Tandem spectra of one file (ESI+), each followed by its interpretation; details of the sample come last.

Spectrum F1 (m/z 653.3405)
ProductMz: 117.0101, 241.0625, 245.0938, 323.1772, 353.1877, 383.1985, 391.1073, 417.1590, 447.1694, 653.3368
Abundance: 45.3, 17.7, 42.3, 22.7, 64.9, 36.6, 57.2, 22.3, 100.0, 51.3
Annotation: Tentative composition C34H55O8P2+. RT = 32.4 min

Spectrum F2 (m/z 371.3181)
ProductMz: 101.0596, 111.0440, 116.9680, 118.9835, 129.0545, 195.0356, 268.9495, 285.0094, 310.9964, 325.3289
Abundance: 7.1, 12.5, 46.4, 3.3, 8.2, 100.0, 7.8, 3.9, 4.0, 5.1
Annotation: Tentative composition C22H43O4+. This scan alone may not settle the call. Some main peaks are unassigned, so the spectrum may be mixed. RT = 32.5 min

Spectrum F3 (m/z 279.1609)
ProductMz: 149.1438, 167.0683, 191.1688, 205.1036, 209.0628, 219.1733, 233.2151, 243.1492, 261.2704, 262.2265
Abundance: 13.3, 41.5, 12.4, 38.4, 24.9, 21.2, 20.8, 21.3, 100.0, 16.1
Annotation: Tentative composition C16H23O4+. This scan alone may not settle the call. Some main peaks are unassigned, so the spectrum may be mixed. RT = 32.5 min

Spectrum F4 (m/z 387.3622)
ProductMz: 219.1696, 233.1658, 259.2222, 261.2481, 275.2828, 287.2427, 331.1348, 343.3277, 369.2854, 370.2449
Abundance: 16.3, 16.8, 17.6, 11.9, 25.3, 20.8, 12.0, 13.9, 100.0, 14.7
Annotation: The ion is C27H47O+. This scan alone may not settle the call. Some main peaks are unassigned, so the spectrum may be mixed. RT = 32.5 min

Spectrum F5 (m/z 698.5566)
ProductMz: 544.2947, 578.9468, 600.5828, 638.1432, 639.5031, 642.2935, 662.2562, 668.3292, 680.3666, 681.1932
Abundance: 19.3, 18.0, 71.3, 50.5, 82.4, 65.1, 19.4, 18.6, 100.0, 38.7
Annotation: Tentative composition C40H76NO8+. This scan alone may not settle the call. RT = 32.6 min

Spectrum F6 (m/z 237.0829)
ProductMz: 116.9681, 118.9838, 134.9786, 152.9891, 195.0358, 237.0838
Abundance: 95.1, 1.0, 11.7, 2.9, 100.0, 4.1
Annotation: Reads as calcium adduct ion (CaC8H21O3S+). RT = 32.6 min

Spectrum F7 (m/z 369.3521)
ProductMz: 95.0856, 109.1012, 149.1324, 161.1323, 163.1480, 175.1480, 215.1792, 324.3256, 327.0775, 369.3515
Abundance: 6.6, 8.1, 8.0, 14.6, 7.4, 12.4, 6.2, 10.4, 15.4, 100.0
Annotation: The ion is C27H45+. Likely class: Steroids and steroid derivatives. RT = 32.7 min

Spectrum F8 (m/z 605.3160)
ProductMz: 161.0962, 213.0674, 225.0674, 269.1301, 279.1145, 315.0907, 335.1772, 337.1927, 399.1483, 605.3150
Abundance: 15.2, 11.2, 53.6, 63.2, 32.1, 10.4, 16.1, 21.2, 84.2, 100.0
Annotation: [M+H]+ of C33H50O6P2; best candidate, uncertain: Bis (2,4-di-tert-butylphenyl) pentaerythritol diphosphite, CC(C)(C)c1ccc(OP2OCC3(CO2)COP(Oc2ccc(C(C)(C)C)cc2C(C)(C)C)OC3)c(C(C)(C)C)c1. RT = 32.7 min.
Candidates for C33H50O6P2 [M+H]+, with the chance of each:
Bis (2,4-di-tert-butylphenyl) pentaerythritol diphosphite, CC(C)(C)c1ccc(OP2OCC3(CO2)COP(Oc2ccc(C(C)(C)C)cc2C(C)(C)C)OC3)c(C(C)(C)C)c1 (0.65)
other (0.35)

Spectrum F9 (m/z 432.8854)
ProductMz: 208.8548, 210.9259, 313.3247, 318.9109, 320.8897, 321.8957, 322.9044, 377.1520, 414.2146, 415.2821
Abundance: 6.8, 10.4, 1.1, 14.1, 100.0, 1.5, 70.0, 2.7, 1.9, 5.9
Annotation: Likely inorganic or metal-containing ion. This scan alone may not settle the call. RT = 32.8 min

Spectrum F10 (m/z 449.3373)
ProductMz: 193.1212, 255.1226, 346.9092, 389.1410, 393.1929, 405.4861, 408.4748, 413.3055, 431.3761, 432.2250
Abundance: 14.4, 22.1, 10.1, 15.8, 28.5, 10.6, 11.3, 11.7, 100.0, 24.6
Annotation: Tentative composition C26H45N2O4+. This scan alone may not settle the call. Some main peaks are unassigned, so the spectrum may be mixed. RT = 32.8 min

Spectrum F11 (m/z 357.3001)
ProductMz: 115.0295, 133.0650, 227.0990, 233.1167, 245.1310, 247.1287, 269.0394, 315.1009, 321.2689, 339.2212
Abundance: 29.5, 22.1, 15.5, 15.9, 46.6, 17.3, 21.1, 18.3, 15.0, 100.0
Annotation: Tentative composition C21H41O4+. This scan alone may not settle the call. RT = 32.9 min

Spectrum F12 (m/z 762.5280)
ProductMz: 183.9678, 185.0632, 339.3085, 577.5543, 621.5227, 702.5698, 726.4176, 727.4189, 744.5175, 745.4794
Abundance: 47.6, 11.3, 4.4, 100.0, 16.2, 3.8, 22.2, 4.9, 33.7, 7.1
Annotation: Tentative composition C40H77NO10P+. RT = 32.9 min

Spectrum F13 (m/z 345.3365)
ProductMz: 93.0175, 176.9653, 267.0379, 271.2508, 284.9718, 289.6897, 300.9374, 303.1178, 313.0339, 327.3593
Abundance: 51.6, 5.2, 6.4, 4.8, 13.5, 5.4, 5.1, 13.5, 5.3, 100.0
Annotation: Tentative composition C21H45O3+. Some main peaks are unassigned, so the spectrum may be mixed. RT = 33.1 min

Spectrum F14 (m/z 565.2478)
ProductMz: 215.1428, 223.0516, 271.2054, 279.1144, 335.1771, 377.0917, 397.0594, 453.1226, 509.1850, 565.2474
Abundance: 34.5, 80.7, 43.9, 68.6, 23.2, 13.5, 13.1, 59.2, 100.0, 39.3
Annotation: Tentative composition C29H43O7P2+. RT = 33.2 min

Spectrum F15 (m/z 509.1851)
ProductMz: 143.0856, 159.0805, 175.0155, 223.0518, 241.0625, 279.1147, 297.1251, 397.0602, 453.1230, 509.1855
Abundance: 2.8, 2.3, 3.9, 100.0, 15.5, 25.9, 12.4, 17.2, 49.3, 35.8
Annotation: Likely metal adduct ion. RT = 33.3 min

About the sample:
Sample origin: Homo sapiens
Acquired on: LTQ Orbitrap Velos
Run details: extract: MPLEx chloroform/methanol, organic phase (lipids); method: lipidomics LC-MS/MS, positive mode, C18 column, LTQ Orbitrap Velos; time: 12 h; strain: Calu-3; treatment: pandemic H1N1 influenza virus (Cal04); material: cultured lung cells, lipid extract
Project: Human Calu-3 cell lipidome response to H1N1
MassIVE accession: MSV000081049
